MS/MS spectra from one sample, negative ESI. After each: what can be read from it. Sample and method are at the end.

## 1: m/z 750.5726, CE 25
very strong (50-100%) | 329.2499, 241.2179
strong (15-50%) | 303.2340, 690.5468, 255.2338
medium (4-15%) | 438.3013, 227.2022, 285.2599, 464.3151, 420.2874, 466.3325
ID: Ranked ion formulas (unconfirmed): C47H76NO6- 0.11. The spectrum may be mixed. RT 10.6 min.

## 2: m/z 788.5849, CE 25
very strong (50-100%) | 283.2654 [C18H35O2-], 419.2585 [C21H40O6P-], 701.5161 [C39H74O8P- loss of C4H9NO]
strong (15-50%) | 152.9956 [C3H6O5P-], 281.2497 [C18H33O2-], 437.2693 [C21H42O7P-], 279.2341 [C18H31O2-], 78.9582
medium (4-15%) | 417.2432 [C21H38O6P-], 728.5631 [C41H79NO7P- loss of C2H4O2], 253.2179 [C16H29O2-]
ID: Tentative composition C43H83NO9P-. Likely class: Glycerophospholipids. The spectrum may be mixed. RT 10.6 min.

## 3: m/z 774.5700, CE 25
very strong (50-100%) | 253.2183 [C16H29O2-], 281.2498 [C18H33O2-], 714.5475 [C40H77NO7P- loss of C2H4O2], 327.2347 [C22H31O2-]
strong (15-50%) | 283.2440 [C21H31-], 464.3168 [C23H47NO6P-], 687.4987 [C38H72O8P- loss of C4H9NO]
medium (4-15%) | 152.9957 [C3H6O5P-], 269.2497 [C17H33O2-], 419.2578 [C21H40O6P-], 267.2343 [C17H31O2-], 283.2698, 478.3361, 78.9583 [O3P-]
ID: Tentative composition C42H81NO9P-. The spectrum may be mixed. RT 10.3 min.

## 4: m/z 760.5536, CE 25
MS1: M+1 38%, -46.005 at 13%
very strong (50-100%) | 253.2182 [C16H29O2-], 327.2343 [C22H31O2-]
strong (15-50%) | 700.5317 [C39H75NO7P- loss of C2H4O2], 283.2429, 450.3008 [C22H45NO6P-]
medium (4-15%) | 464.3167 [C23H47NO6P-], 255.2337 [C16H31O2-], 673.4839 [C37H70O8P- loss of C4H9NO], 432.2906 [C22H43NO5P-], 78.9582
ID: Tentative composition C41H79NO9P-. Likely class: Glycerophospholipids. RT 10.3 min.

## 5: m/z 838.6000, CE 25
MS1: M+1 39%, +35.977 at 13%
very strong (50-100%) | 305.2498 [C20H33O2-], 778.5800 [C45H81NO7P- loss of C2H4O2]
strong (15-50%) | 301.2186 [C20H29O2-]
medium (4-15%) | 329.2496 [C22H33O2-], 490.3349, 255.2342 [C16H31O2-], 283.2655 [C18H35O2-], 303.2349 [C20H31O2-], 256.2368, 472.3249
ID: Probably PC O-38:5, C46H84NO7P, as [M+HCOO]-. RT 10.5 min.

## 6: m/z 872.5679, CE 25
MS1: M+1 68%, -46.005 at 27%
very strong (50-100%) | 112.9849
strong (15-50%) | 281.2495 [C18H33O2-]
medium (4-15%) | 383.2966 [C26H39O2-]
ID: Tentative composition C44H82F3NO10P-. Another ion of the same compound would help confirm this. RT 10.8 min.

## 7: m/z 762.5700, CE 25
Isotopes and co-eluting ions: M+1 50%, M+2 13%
very strong (50-100%) | 253.2181 [C16H29O2-]
strong (15-50%) | 702.5474 [C39H77NO7P- loss of C2H4O2]
medium (4-15%) | 466.3318 [C23H49NO6P-], 328.2380
ID: A weak lead: PC O-32:1, C40H80NO7P, [M+HCOO]-. RT 10.4 min.

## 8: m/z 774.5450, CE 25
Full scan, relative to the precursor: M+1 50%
very strong (50-100%) | 329.2499 [C22H33O2-]
strong (15-50%) | 774.5473 [C43H78NNaO7P- precursor]
medium (4-15%) | 462.3012 [C23H45NO6P-], 267.2339 [C17H31O2-], 714.5482 [C40H77NO7P- loss of C3HNa], 285.2592 [C21H33-], 281.2498 [C18H33O2-], 444.2903 [C23H43NO5P-], 241.2181 [C15H29O2-]
ID: Probably PE O-38:4, C43H80NO7P, as [M+Na-2H]-. Another ion of the same compound would help confirm this. RT 10.5 min.

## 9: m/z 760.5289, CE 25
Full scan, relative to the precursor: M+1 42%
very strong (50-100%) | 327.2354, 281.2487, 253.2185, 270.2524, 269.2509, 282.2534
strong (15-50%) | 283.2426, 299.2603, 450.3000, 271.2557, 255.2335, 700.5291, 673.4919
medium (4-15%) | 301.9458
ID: Composition C44H75NO7P-; not identified further. This scan alone may not settle the call. RT 10.8 min.

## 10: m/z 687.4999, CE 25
very strong (50-100%) | 281.2501 [C18H33O2-]
strong (15-50%) | 255.2331 [C16H31O2-]
medium (4-15%) | 168.0440, 423.2534 [C20H40O7P-], 630.5862, 160.9199, 363.7583, 93.0595, 75.9774
ID: [M-H]- of C38H73O8P; a weak lead is CCCCCCC=CCCCCCCCCCC(=O)OC(COC(=O)CCCCCCCCCCCCCCC)COP(=O)(O)OC or something close to it. Likely class: Glycerophospholipids. RT 10.5 min.
Candidates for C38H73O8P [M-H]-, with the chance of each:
- CCCCCCC=CCCCCCCCCCC(=O)OC(COC(=O)CCCCCCCCCCCCCCC)COP(=O)(O)OC: 0.57
- CCCCCCCCC=CCCCCCCCC(=O)OCC(COP(=O)(O)OC)OC(=O)CCCCCCCCCCCCCCC (in silico): 0.05
- something else: 0.38

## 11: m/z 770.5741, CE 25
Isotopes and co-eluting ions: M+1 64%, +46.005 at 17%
very strong (50-100%) | 281.2496 [C18H33O2-]
medium (4-15%) | 770.5736 [C43H81NO8P- precursor]
ID: Ion C43H81NO8P-, likely [M-H]- of C43H82NO8P; structure open. Likely class: Glycerophospholipids. RT 10.5 min.
Candidates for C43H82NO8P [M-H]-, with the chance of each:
- PE-NMe2(18:1(11Z)/18:1(9Z)), CCCCCCC=CCCCCCCCCCC(=O)OCC(COP(=O)(O)OCCN(C)C)OC(=O)CCCCCCCC=CCCCCCCCC: 0.11
- something else: 0.89

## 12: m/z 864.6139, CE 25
very strong (50-100%) | 241.0124 [C6H10O8P-], 283.2656 [C18H35O2-], 281.2499 [C18H33O2-], 284.2689
strong (15-50%) | 355.2654 [C24H35O2-], 419.2595 [C28H35O3-], 282.2531, 152.9957 [C3H6O5P-], 804.5930 [C47H83NO7P- loss of C2H4O2], 420.2628, 78.9583, 582.3150, 223.0024 [C6H8O7P-], 329.2489 [C22H33O2-]
ID: Tentative composition C49H87NO9P-. The spectrum may be mixed. RT 10.5 min.

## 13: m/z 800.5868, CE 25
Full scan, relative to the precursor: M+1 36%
very strong (50-100%) | 740.5625 [C42H79NO7P- loss of C2H4O2], 293.2501 [C19H33O2-], 355.2654 [C24H35O2-], 279.2337 [C18H31O2-], 267.2342 [C17H31O2-], 281.2487 [C18H33O2-]
strong (15-50%) | 462.3005 [C23H45NO6P-]
medium (4-15%) | 307.2659 [C20H35O2-], 444.2873, 311.2747 [C23H35-], 253.2161, 763.6183
ID: Tentative composition C44H83NO9P-. RT 10.7 min.

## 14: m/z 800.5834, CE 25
very strong (50-100%) | 267.2339 [C17H31O2-]
strong (15-50%) | 740.5681, 281.2501 [C18H33O2-], 279.2335 [C18H31O2-]
medium (4-15%) | 291.2343 [C19H31O2-], 253.2182 [C16H29O2-], 490.3329 [C25H49NO6P-], 483.3838 [C25H56O6P-]
ID: Tentative composition C44H83NO9P-. RT 10.6 min.

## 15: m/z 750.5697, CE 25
very strong (50-100%) | 241.2182 [C15H29O2-], 304.2378, 303.2340 [C20H31O2-], 690.5470 [C38H77NO7P- loss of C2H4O2]
strong (15-50%) | 305.2404, 330.2538, 329.2503 [C22H33O2-], 255.2338 [C16H31O2-], 331.2571
medium (4-15%) | 464.3076, 227.2025 [C14H27O2-], 463.3024, 260.2475, 140.0116 [C2H7NO4P-]
ID: A weak lead: PC O-31:0, C39H80NO7P, [M+HCOO]-. The spectrum may be mixed. RT 10.5 min.

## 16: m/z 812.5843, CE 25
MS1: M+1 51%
very strong (50-100%) | 279.2340 [C18H31O2-], 303.2341 [C20H31O2-], 752.5634 [C43H79NO7P- loss of C2H4O2]
strong (15-50%) | 305.2499 [C20H33O2-], 283.2653 [C18H35O2-], 281.2498 [C18H33O2-]
medium (4-15%) | 419.2584 [C21H40O6P-], 466.3332, 152.9952, 725.5092, 490.3351, 259.2430 [C19H31-], 437.2701 [C28H37O4-], 78.9581
ID: Ion C45H83NO9P-, likely [M+HCOO]- of C44H82NO7P; structure open. Likely class: Glycerophospholipids. RT 10.4 min.

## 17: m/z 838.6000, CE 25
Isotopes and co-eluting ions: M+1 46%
very strong (50-100%) | 255.2339 [C16H31O2-], 778.5879
strong (15-50%) | 305.2498 [C20H33O2-], 329.2500 [C22H33O2-], 331.2654 [C22H35O2-]
medium (4-15%) | 285.2592 [C21H33-], 301.2167, 466.3332, 490.3293, 540.3710
ID: Probably PC O-38:5, C46H84NO7P, as [M+HCOO]-. RT 10.6 min.

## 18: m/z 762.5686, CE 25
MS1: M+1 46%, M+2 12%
very strong (50-100%) | 253.2182 [C16H29O2-]
strong (15-50%) | 702.5479 [C39H77NO7P- loss of C2H4O2]
medium (4-15%) | 466.3318 [C23H49NO6P-]
ID: A weak lead: PC O-32:1, C40H80NO7P, [M+HCOO]-. RT 10.3 min.

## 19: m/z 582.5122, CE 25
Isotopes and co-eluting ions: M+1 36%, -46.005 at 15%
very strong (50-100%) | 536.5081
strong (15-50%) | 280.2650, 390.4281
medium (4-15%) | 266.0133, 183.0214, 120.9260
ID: Composition C35H68NO5-; not identified further. RT 10.9 min.

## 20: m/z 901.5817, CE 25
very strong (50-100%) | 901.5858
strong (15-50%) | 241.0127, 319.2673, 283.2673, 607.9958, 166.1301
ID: Composition C48H86O13P-; not identified further. This scan alone may not settle the call. RT 10.6 min.

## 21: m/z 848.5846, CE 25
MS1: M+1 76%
very strong (50-100%) | 327.2341 [C22H31O2-]
strong (15-50%) | 788.5652, 283.2444 [C21H31-], 355.2643, 478.3316 [C24H49NO6P-]
medium (4-15%) | 269.1396 [C14H21O5-], 627.8066, 338.6731, 843.4029, 225.1615
ID: Ion C48H83NO9P-, likely [M+HCOO]- of C47H82NO7P; structure open. Likely class: Glycerophospholipids. RT 10.3 min.

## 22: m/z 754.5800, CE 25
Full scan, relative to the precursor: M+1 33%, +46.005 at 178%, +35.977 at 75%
very strong (50-100%) | 279.2339 [C18H31O2-]
strong (15-50%) | 754.5767 [C43H81NO7P- precursor]
medium (4-15%) | 305.2475, 304.2381, 306.2533, 492.3468 [C25H51NO6P-], 303.2338 [C20H31O2-], 307.2564
ID: Tentative composition C43H81NO7P-. RT 10.5 min.

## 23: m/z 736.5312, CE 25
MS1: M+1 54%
very strong (50-100%) | 303.2341 [C20H31O2-]
strong (15-50%) | 291.2337 [C19H31O2-], 736.5328 [C42H75NO7P- precursor], 450.3008 [C22H45NO6P-]
medium (4-15%) | 259.2427, 432.2903 [C22H43NO5P-], 317.2495 [C21H33O2-], 331.2650 [C22H35O2-]
ID: Tentative composition C42H75NO7P-. RT 10.7 min.

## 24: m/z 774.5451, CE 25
very strong (50-100%) | 329.2499 [C22H33O2-], 267.2340 [C17H31O2-]
strong (15-50%) | 714.5474, 774.5476 [C45H77NO7P- precursor], 253.2184 [C16H29O2-]
medium (4-15%) | 281.2496 [C18H33O2-], 462.3012 [C23H45NO6P-], 464.3178 [C30H42NO3-], 285.2600 [C21H33-], 282.2511, 444.2903 [C23H43NO5P-]
ID: Probably PE O-40:7, C45H78NO7P, as [M-H]-. The spectrum may be mixed. RT 10.6 min.

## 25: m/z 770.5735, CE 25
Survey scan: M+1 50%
very strong (50-100%) | 281.2496 [C18H33O2-]
medium (4-15%) | 770.5741 [C43H81NO8P- precursor]
ID: Ion C43H81NO8P-, likely [M-H]- of C43H82NO8P; structure open. Likely class: Glycerophospholipids. RT 10.7 min.
Candidates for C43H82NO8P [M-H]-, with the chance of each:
- PE-NMe2(18:1(11Z)/18:1(9Z)), CCCCCCC=CCCCCCCCCCC(=O)OCC(COP(=O)(O)OCCN(C)C)OC(=O)CCCCCCCC=CCCCCCCCC: 0.11
- something else: 0.89

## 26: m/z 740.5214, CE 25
very strong (50-100%) | 279.2341 [C18H31O2-], 281.2497 [C18H33O2-], 277.2182 [C18H29O2-]
strong (15-50%) | 267.2339 [C17H31O2-], 305.2500 [C20H33O2-], 740.5319 [C39H76NNaO8P- precursor], 283.2650 [C18H35O2-]
medium (4-15%) | 255.2339 [C16H31O2-], 140.0116, 196.0392, 253.2178 [C16H29O2-], 480.3100
ID: Tentative composition C39H76NNaO8P-. Another ion of the same compound would help confirm this. RT 10.6 min.

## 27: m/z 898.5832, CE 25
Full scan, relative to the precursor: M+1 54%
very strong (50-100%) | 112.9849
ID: Tentative composition C46H86NNaO12P-. Another ion of the same compound would help confirm this. RT 10.9 min.

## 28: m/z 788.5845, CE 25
very strong (50-100%) | 283.2653 [C18H35O2-], 701.5160 [C39H74O8P- loss of C4H9NO], 419.2584 [C21H40O6P-]
strong (15-50%) | 152.9955 [C3H6O5P-], 281.2496 [C18H33O2-], 437.2690 [C21H42O7P-], 78.9582, 279.2340 [C18H31O2-]
medium (4-15%) | 417.2431 [C21H38O6P-], 728.5636 [C41H79NO7P- loss of C2H4O2]
ID: Tentative composition C43H83NO9P-. Likely class: Glycerophospholipids. The spectrum may be mixed. RT 10.8 min.

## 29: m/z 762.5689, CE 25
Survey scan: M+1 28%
very strong (50-100%) | 253.2182 [C16H29O2-]
strong (15-50%) | 702.5473 [C39H77NO7P- loss of C2H4O2]
medium (4-15%) | 466.3311 [C23H49NO6P-], 327.2335 [C22H31O2-]
ID: A weak lead: PC O-32:1, C40H80NO7P, [M+HCOO]-. RT 10.6 min.

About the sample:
Source: Homo sapiens
MS platform: ABI Sciex 6600 TripleTOF
Study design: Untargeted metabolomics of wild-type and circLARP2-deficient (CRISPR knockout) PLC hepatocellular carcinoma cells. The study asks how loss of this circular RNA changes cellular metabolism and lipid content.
Genotype: circLARP2 knockout
Material: Cultured cells
Strain: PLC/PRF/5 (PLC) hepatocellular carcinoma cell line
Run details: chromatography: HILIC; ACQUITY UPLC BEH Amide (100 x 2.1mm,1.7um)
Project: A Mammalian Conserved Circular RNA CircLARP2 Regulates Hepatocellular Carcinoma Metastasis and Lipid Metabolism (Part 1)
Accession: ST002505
